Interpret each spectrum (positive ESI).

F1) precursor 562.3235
1) 81.070 (14) <C6H9+>
2) 93.070 (11) <C7H9+>
3) 95.087 (7)
4) 107.086 (12) <C8H11+>
5) 109.102 (12) <C8H13+>
6) 119.087 (8)
7) 125.098 (12)
8) 133.101 (24) <C10H13+>
9) 151.114 (11)
10) 184.073 (22) <C9H12O4+•>
11) 223.133 (17) <C13H19O3+>
12) 253.144 (19) <C14H21O4+>
13) 273.185 (20) <C18H25O2+>
14) 285.174 (10)
15) 291.195 (100) <C18H27O3+>
16) 292.199 (24)
17) 365.232 (98) <C21H33O5+ (C6H15NO6 lost)>
18) 366.236 (26)
Call: Ion formula probably C27H48NO11+. Confidence 0.77. Observed at 251 s.

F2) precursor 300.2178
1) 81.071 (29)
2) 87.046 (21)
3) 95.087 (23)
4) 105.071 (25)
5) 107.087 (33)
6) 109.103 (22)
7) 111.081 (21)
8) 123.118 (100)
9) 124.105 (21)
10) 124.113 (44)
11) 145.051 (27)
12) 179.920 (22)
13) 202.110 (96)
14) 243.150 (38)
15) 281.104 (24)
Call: Ion formula probably C16H30NO4+. A better scan would help confirm this. Much of the strong signal is not assigned to this ion. Observed at 252 s.

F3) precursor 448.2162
1) 79.056 (4)
2) 81.071 (46) <C6H9+>
3) 95.086 (9) <C7H11+>
4) 105.072 (3)
5) 111.046 (4)
6) 119.087 (3)
7) 123.082 (3)
8) 127.039 (5) <C6H7O3+>
9) 129.056 (3)
10) 133.065 (100) <C9H9O+>
11) 134.068 (25)
12) 137.133 (14) <C10H17+>
13) 155.070 (15) <C8H11O3+>
14) 173.047 (4)
15) 173.083 (3)
16) 279.126 (3)
17) 287.060 (4)
18) 433.206 (12)
Call: Ion C20H34NO10+, likely [M+NH4]+ of C20H30O10; structure open. Confidence 0.77. Observed at 252 s.

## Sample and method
Organism or sample type: Zea mays
Instrument: Q-Exactive
Run details: health: healthy; method: Q-Exactive LC-MS/MS
Study: 3D-Maize I
